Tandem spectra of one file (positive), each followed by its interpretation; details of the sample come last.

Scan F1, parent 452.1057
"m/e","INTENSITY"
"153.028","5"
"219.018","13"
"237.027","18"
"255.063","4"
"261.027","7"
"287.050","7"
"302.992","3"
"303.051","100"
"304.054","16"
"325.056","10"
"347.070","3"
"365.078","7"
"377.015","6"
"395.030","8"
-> Formula candidates: C15H23N3O11P+ 0.09. RT = 3.7 min

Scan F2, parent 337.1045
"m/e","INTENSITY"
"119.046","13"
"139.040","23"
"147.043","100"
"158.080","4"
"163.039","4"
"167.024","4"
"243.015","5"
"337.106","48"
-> [M+Na]+ of C18H18O5, probably Diethylene glycol dibenzoate, O=C(OCCOCCOC(=O)c1ccccc1)c1ccccc1. This ion alone may not settle the call. RT = 1.4 min.
Assigned peaks: 337.106 precursor; 163.039 C9H7O3+; 147.043 C9H7O2+; 119.046 C6H8NaO+

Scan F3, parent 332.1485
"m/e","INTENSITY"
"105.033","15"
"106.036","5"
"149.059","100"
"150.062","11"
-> Tentatively Diethylene glycol dibenzoate, O=C(OCCOCCOC(=O)c1ccccc1)c1ccccc1 or a related isomer (C18H18O5, [M+NH4]+). RT = 5.5 min.
Assigned peaks: 149.059 C9H9O2+; 105.033 C7H5O+
Candidates for C18H18O5 [M+NH4]+, with the chance of each: Diethylene glycol dibenzoate, O=C(OCCOCCOC(=O)c1ccccc1)c1ccccc1, p=0.28; not listed, p=0.72

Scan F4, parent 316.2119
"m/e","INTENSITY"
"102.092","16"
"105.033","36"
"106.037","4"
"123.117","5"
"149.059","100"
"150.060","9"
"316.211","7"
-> C16H30NO5+; most likely C16H29NO5 as [M+H]+. No structure assigned. A better scan would help confirm this. RT = 2.6 min.
Assigned peaks: 316.211 precursor; 149.059 C9H9O2+; 123.117 C9H15+; 105.033 C7H5O+; 102.092 C5H12NO+
Candidates for C16H29NO5 [M+H]+, with the chance of each: COC(=O)CCC(=O)OCCN1C(C)(C)CC(O)CC1(C)C, p=0.09; CC1(C)CC(OC(=O)CCCC(=O)O)CC(C)(C)N1CCO (in silico), p=0.03; not listed, p=0.88

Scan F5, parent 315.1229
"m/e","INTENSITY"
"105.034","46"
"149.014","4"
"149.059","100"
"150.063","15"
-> Likely Diethylene glycol dibenzoate, O=C(OCCOCCOC(=O)c1ccccc1)c1ccccc1 or a close isomer (C18H18O5, [M+H]+). RT = 0.6 min.
Assigned peaks: 149.059 C9H9O2+; 105.034 C7H5O+
Candidates for C18H18O5 [M+H]+, with the chance of each: Diethylene glycol dibenzoate, O=C(OCCOCCOC(=O)c1ccccc1)c1ccccc1, p=0.42; not listed, p=0.58

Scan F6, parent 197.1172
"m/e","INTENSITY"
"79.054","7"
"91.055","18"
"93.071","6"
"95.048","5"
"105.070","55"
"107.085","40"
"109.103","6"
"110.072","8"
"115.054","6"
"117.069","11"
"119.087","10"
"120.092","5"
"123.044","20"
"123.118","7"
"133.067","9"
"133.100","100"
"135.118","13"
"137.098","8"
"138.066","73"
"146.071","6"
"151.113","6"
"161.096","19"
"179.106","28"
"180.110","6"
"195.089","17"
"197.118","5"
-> [M+H]+ of C11H16O3, probably Loliolide, CC1(C)CC(O)CC2(C)OC(=O)C=C12. RT = 3.7 min.
Assigned peaks: 197.118 precursor; 179.106 C11H15O2+ loss of H2O; 161.096 C11H13O+ loss of 2 H2O; 133.100 C10H13+ loss of CH2O2 + H2O; 123.044 C7H7O2+ loss of C4H10O; 117.069 C9H9+ loss of C2H8O3; 115.054 C9H7+ loss of C2H10O3; 107.085 C8H11+ loss of C3H6O3; 105.070 C8H9+ loss of C3H8O3; 79.054 C6H7+
Candidates for C11H16O3 [M+H]+, with the chance of each: Loliolide, CC1(C)CC(O)CC2(C)OC(=O)C=C12, p=0.84; not listed, p=0.16

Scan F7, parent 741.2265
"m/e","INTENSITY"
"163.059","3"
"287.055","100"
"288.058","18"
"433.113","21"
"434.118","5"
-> Tentatively CC1OC(Oc2c(-c3ccc(O)cc3)oc3cc(OC4OC(CO)C(O)C(O)C4OC4OC(C)C(O)C(O)C4O)cc(O)c3c2=O)C(O)C(O)C1O or a related isomer (C33H40O19, [M+H]+). Class: Flavonoids. RT = 3.9 min.
Assigned peaks: 433.113 C21H21O10+; 287.055 C15H11O6+
Candidates for C33H40O19 [M+H]+, with the chance of each: CC1OC(Oc2cc(O)c3c(=O)c(OC4OC(C)C(O)C(O)C4OC4OC(CO)C(O)C(O)C4O)c(-c4ccc(O)cc4)oc3c2)C(O)C(O)C1O, p=0.13; CC1OC(Oc2cc(O)c3c(=O)c(OC4OC(C)C(OC5OC(CO)C(O)C(O)C5O)C(O)C4O)c(-c4ccc(O)cc4)oc3c2)C(O)C(O)C1O, p=0.13; Kaempferol-3-Glucoside-2''-Rhamnoside-7-Rhamnoside, CC1OC(Oc2cc(O)c3c(=O)c(OC4OC(CO)C(O)C(O)C4OC4OC(C)C(O)C(O)C4O)c(-c4ccc(O)cc4)oc3c2)C(O)C(O)C1O, p=0.08; CC1OC(Oc2c(-c3ccc(O)cc3)oc3cc(OC4OC(CO)C(O)C(O)C4OC4OC(C)C(O)C(O)C4O)cc(O)c3c2=O)C(O)C(O)C1O, p=0.08; not listed, p=0.58

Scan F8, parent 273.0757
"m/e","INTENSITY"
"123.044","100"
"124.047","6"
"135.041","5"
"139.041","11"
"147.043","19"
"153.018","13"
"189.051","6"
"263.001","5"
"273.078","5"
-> C15H13O5+; most likely C15H12O5 as [M+H]+. No structure assigned. A better scan would help confirm this. RT = 3.7 min.
Assigned peaks: 273.078 precursor; 153.018 C7H5O4+; 123.044 C7H7O2+

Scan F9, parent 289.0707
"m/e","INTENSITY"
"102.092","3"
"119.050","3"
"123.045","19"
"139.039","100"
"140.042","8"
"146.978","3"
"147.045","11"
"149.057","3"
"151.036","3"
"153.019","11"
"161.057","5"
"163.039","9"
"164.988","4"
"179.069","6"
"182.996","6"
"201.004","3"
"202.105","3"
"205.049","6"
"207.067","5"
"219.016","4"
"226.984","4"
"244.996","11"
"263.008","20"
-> Ion formula probably C15H13O6+. This ion alone may not settle the call. RT = 3.2 min.
Assigned peaks: 205.049 C11H9O4+ loss of C4H4O2; 163.039 C9H7O3+; 153.019 C7H5O4+; 139.039 C7H7O3+; 123.045 C7H7O2+

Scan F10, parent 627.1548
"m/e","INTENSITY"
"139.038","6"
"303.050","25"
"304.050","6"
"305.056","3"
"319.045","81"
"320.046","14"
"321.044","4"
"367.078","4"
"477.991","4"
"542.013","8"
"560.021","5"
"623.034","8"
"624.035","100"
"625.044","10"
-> The ion is C27H31O17+. RT = 3.6 min

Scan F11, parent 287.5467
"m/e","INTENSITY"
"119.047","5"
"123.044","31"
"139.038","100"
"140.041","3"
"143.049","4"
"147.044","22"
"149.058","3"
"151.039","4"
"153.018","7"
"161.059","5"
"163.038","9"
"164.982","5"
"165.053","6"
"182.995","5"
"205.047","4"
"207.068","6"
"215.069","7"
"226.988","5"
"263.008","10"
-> Unknown. RT = 3.1 min

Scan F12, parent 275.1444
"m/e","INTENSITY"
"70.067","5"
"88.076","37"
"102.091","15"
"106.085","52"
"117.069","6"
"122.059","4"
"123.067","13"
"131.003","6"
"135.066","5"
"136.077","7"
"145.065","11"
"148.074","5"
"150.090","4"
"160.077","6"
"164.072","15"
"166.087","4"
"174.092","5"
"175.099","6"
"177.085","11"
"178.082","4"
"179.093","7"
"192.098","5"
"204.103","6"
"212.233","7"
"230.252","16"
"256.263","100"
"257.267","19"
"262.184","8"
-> Fragments with one fitting formula: 117.069 C9H9+, 106.085 C4H12NO2+. RT = 5.8 min

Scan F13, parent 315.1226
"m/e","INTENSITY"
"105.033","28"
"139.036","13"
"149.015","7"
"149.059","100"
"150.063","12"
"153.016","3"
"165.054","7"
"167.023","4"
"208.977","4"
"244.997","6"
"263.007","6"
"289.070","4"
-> [M+H]+ of C18H18O5, probably Diethylene glycol dibenzoate, O=C(OCCOCCOC(=O)c1ccccc1)c1ccccc1. A better scan would help confirm this. RT = 3.3 min.
Assigned peaks: 165.054 C9H9O3+ (piece *OCCOC(=O)c1ccccc1); 149.059 C9H9O2+ (piece *CCOC(=O)c1ccccc1); 105.033 C7H5O+ benzoyl
Candidates for C18H18O5 [M+H]+, with the chance of each: Diethylene glycol dibenzoate, O=C(OCCOCCOC(=O)c1ccccc1)c1ccccc1, p=0.77; not listed, p=0.23

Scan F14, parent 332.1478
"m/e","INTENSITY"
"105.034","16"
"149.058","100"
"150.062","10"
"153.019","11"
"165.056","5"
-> Tentatively Diethylene glycol dibenzoate, O=C(OCCOCCOC(=O)c1ccccc1)c1ccccc1 or a related isomer (C18H18O5, [M+NH4]+). RT = 2.8 min.
Assigned peaks: 153.019 C7H5O4+; 149.058 C9H9O2+; 105.034 C7H5O+
Candidates for C18H18O5 [M+NH4]+, with the chance of each: Diethylene glycol dibenzoate, O=C(OCCOCCOC(=O)c1ccccc1)c1ccccc1, p=0.28; not listed, p=0.72

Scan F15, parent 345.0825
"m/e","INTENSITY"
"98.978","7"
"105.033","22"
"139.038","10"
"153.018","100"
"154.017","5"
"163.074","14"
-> Tentatively Theogallin, O=C(OC1CC(O)(C(=O)O)CC(O)C1O)c1cc(O)c(O)c(O)c1 or a related isomer (C14H16O10, [M+H]+). RT = 0.6 min.
Assigned peaks: 163.074 C10H11O2+; 153.018 C7H5O4+; 139.038 C7H7O3+; 105.033 C7H5O+
Candidates, with the chance of each: Theogallin, O=C(OC1CC(O)(C(=O)O)CC(O)C1O)c1cc(O)c(O)c(O)c1 as [M+H]+, p=0.46; 4-O-Galloylquinic acid, O=C(OC1C(O)CC(O)(C(=O)O)CC1O)c1cc(O)c(O)c(O)c1 as [M+H]+, p=0.15; O=C(OC1(C(=O)O)CC(O)C(O)C(O)C1)c1cc(O)c(O)c(O)c1 as [M+H]+, p=0.08; O=C(OCC1OC(O)(CO)C(O)C(O)C1O)c1cc(O)c(O)c(O)c1 as [M+H-H2O]+, p=0.05; not listed, p=0.26

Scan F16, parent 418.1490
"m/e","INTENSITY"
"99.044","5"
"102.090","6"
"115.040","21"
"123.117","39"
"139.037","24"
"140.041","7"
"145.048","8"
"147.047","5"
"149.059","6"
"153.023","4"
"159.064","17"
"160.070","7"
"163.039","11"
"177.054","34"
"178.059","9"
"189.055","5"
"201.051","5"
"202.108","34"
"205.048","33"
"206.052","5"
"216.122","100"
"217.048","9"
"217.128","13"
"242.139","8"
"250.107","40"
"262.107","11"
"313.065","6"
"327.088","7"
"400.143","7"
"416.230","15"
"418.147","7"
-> Likely CCN1C(=O)CCC1c1c(O)cc(O)c2c1OC(c1cc(O)c(O)c(O)c1)C(O)C2 or a close isomer (C21H23NO8, [M+H]+). Class: Flavonoids. RT = 3.4 min.
Assigned peaks: 418.147 precursor; 262.107 C14H16NO4+; 250.107 C13H16NO4+; 216.122 C10H18NO4+; 202.108 C9H16NO4+; 189.055 C11H9O3+; 177.054 C10H9O3+; 163.039 C9H7O3+; 159.064 C7H11O4+; 149.059 C9H9O2+; 123.117 C9H15+; 115.040 C5H7O3+; 102.090 C5H12NO+; 99.044 C5H7O2+
Candidates for C21H23NO8 [M+H]+, with the chance of each: CCN1C(=O)CCC1c1c(O)cc(O)c2c1OC(c1cc(O)c(O)c(O)c1)C(O)C2, p=0.30; not listed, p=0.70

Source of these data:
Source given for the study: food metagenome
Mass spectrometer: maXis
Material: beverage
Setting: liquid
Food category: beverage_alcoholic
Extract: ethanol-water (9:1)
Method: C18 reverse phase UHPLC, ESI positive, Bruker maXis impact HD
Title: GFOP - Food - Beverage - Data set 1
